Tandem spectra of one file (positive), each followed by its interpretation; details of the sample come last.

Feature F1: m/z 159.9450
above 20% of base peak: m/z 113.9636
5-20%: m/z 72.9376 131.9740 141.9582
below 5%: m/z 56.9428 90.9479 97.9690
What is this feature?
Reads as inorganic or metal-containing ion. Confidence 0.80. RT = 28 s

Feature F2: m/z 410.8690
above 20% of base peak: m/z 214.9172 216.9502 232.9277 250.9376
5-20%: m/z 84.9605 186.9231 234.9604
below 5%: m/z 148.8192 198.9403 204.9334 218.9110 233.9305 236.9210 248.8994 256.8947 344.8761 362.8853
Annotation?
Reads as inorganic or metal-containing ion. Confidence 0.80. RT = 68 s

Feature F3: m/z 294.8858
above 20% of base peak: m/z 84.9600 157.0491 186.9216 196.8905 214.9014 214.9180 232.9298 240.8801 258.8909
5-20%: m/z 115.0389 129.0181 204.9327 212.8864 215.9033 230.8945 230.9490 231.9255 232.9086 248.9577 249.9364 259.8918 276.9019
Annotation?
Reads as inorganic or metal-containing ion. Confidence 0.80. RT = 72 s

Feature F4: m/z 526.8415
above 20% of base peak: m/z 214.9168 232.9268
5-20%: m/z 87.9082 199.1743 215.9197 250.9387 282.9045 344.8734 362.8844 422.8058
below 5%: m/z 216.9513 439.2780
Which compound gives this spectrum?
Reads as inorganic or metal-containing ion. Confidence 0.80. RT = 72 s

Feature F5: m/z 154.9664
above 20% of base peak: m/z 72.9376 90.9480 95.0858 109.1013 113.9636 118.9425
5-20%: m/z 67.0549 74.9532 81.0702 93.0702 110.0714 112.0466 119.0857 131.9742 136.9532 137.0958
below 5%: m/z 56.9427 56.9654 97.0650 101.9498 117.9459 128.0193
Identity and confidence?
Likely iron adduct ion: FeC4H5NO2+. Confidence 0.92. RT = 79 s

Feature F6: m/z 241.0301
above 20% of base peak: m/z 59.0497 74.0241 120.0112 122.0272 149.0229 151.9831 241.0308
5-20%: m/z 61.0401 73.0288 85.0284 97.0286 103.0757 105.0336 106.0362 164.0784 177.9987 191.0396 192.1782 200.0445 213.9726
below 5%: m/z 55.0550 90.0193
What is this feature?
[M+H]+ of C6H12N2O4S2, probably Cystine, NC(CSSCC(N)C(=O)O)C(=O)O. Class: Carboxylic acids and derivatives. Confidence 0.86. RT = 90 s.
Assigned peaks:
- 55.0550 C4H7+
- 59.0497 C3H7O+
- 73.0288 C3H5O2+
- 74.0241 C2H4NO2+
- 85.0284 C4H5O2+
- 90.0193 C2H4NO3+
- 97.0286 C5H5O2+
- 103.0757 C5H11O2+
- 120.0112 C3H6NO2S+
- 122.0272 C3H8NO2S+
- 151.9831 C3H6NO2S2+
- 177.9987 C5H8NO2S2+
- 241.0308 precursor
Ranked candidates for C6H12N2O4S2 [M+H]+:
- Cystine, NC(CSSCC(N)C(=O)O)C(=O)O: 86%
- not listed: 14%

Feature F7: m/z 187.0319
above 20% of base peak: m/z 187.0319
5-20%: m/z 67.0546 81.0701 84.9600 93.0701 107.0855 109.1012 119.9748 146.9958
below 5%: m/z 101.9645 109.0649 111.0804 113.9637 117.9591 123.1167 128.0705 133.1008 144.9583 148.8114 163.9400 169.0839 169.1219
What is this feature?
No confident formula. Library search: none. RT = 95 s

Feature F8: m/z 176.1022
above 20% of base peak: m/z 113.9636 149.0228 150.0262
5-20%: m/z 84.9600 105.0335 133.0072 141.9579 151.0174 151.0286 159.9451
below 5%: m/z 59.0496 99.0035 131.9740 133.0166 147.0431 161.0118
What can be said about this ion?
Ion formula C6H14N3O3+; adduct and structure open. This scan alone may not settle the call. Much of the strong signal is not assigned to this ion. RT = 97 s

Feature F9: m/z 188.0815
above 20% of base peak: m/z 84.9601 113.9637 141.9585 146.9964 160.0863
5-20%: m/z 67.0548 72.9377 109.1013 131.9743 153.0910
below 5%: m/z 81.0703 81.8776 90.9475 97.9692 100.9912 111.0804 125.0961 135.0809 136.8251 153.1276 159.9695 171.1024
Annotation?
Precursor loses CO to 160.0863. Low-mass fragments fit 160.0863 C9H10N3+, 109.1013 C8H13+, 67.0548 C5H7+. No confident formula. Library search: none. RT = 132 s

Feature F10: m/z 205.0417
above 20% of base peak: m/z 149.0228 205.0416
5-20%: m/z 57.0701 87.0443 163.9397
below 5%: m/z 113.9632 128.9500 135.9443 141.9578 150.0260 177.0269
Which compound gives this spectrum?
No confident formula. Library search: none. RT = 214 s

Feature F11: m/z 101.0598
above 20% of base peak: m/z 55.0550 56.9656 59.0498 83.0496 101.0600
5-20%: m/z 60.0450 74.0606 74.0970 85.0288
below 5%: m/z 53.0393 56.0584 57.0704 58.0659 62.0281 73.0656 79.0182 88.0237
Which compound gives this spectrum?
Ion formula probably C5H9O2+. Possibly formed in the source. Confidence 0.78. RT = 263 s.
Assigned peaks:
- 55.0550 C4H7+
- 57.0704 C4H9+
- 59.0498 C3H7O+
- 83.0496 C5H7O+
- 85.0288 C4H5O2+
- 101.0600 precursor

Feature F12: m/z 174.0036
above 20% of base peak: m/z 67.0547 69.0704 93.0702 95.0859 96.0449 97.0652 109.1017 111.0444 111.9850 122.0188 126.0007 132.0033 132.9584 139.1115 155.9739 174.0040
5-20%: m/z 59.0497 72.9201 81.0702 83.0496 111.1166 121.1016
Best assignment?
Precursor loses CH4S to 126.0007. No confident formula. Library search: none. RT = 416 s

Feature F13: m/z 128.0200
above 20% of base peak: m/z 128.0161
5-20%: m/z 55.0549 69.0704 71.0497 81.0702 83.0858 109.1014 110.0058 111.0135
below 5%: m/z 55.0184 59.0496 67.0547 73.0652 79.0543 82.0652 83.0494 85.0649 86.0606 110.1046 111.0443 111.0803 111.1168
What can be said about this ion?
No confident formula. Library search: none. RT = 429 s

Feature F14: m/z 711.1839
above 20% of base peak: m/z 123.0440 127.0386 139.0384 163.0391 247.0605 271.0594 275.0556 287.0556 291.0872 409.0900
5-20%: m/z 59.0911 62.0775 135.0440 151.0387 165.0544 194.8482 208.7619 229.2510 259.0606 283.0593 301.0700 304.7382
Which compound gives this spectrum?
Formula candidates: C42H31O11+ (score 0.51, explains 89%). If right, neutral C42H30O11, [M+H]+. If C42H31O11+: fragment formulas: 409.0900 C22H17O8+, 301.0700 C16H13O6+, 291.0872 C15H15O6+, 287.0556 C15H11O6+, 283.0593 C16H11O5+, 275.0556 C14H11O6+, 271.0594 C15H11O5+, 259.0606 C14H11O5+, 247.0605 C13H11O5+, 165.0544 C9H9O3+, 163.0391 C9H7O3+, 151.0387 C8H7O3+, 139.0384 C7H7O3+, 135.0440 C8H7O2+, 127.0386 C6H7O3+, 123.0440 C7H7O2+. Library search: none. RT = 432 s

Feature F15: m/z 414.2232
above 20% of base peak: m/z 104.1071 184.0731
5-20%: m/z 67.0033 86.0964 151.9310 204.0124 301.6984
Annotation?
Tentatively the lipid LPC 9:0;O (C17H36NO8P, [M+H]+). Confidence 0.83. RT = 443 s.
Assigned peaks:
- 67.0033 H3O4+
- 86.0964 C5H12N+
- 104.1071 C5H14NO+
- 184.0731 C5H15NO4P+

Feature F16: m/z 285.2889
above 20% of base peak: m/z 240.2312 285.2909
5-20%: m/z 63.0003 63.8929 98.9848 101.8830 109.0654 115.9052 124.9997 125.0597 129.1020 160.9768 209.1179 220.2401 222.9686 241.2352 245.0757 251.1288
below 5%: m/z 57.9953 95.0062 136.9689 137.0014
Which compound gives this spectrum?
Ion formula probably C17H37N2O+. Confidence 0.64. RT = 480 s.
Assigned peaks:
- 109.0654 C7H9O+
- 129.1020 C6H13N2O+
- 240.2312 C15H30NO+
- 285.2909 precursor
Ranked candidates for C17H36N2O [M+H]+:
- N-[3-(Dimethylamino)propyl]dodecanamide, CCCCCCCCCCCC(=O)NCCCN(C)C: 36%
- N-[2-(dimethylamino)ethyl]tridecanamide, CCCCCCCCCCCCC(=O)NCCN(C)C: 8%
- not listed: 56%

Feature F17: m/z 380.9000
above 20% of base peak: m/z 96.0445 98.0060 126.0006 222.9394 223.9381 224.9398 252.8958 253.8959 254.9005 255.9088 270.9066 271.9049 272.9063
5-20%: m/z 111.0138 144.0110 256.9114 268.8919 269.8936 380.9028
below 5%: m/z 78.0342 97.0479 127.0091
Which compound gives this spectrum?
Reads as inorganic or metal-containing ion. Confidence 0.80. RT = 502 s

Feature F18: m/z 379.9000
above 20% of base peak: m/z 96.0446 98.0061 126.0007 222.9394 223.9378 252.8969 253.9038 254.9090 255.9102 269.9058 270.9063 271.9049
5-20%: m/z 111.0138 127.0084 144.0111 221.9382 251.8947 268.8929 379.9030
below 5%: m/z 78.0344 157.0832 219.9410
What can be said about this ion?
Reads as inorganic or metal-containing ion. Confidence 0.80. RT = 502 s

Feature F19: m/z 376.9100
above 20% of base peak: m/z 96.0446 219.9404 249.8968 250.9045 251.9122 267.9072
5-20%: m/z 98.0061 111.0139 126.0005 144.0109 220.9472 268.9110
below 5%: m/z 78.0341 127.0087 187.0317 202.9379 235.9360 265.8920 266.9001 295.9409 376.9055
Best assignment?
Reads as inorganic or metal-containing ion. Confidence 0.80. RT = 503 s

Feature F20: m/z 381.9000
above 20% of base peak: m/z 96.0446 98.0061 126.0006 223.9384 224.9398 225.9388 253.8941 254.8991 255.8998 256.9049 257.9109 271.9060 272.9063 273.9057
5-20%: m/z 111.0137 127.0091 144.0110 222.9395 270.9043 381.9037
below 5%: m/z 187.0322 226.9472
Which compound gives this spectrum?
Reads as inorganic or metal-containing ion. Confidence 0.80. RT = 503 s

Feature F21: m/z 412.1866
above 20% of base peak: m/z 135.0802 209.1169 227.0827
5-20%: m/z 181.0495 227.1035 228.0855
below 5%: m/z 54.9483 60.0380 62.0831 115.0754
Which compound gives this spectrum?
[M+NH4]+ of C21H27ClO5, probably CC(C)(c1ccc(OCC(O)CO)cc1)c1ccc(OCC(O)CCl)cc1. Class: Benzene and substituted derivatives. Confidence 0.79. RT = 521 s.
Assigned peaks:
- 135.0802 C9H11O+
- 181.0495 C9H9O4+
- 209.1169 C12H17O3+ (piece *C(C)(C)c1ccc(OCC(O)CO)cc1)
- 227.0827 C12H16ClO2+ (piece *C(C)(C)c1ccc(OCC(O)CCl)cc1)
- 227.1035 C9H20ClO4+
Ranked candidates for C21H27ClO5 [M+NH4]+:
- CC(C)(c1ccc(OCC(O)CO)cc1)c1ccc(OCC(O)CCl)cc1: 79%
- not listed: 21%

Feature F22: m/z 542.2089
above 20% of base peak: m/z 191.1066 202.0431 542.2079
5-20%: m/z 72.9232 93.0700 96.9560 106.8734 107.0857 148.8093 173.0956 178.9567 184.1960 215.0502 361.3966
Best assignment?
Low-mass fragments fit 107.0857 C8H11+, 93.0700 C7H9+. No confident formula. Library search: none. RT = 522 s

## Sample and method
Organisms in the study include: Bacteria, Fungi
Mass spectrometer: Q Exactive Plus
Preparation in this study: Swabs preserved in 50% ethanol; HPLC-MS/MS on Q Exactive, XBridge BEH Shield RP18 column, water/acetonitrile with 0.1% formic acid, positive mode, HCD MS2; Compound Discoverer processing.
Material: building material coupon swab
Setting: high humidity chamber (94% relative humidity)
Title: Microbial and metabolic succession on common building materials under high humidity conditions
Keywords: metabolomics, built environment
Accession: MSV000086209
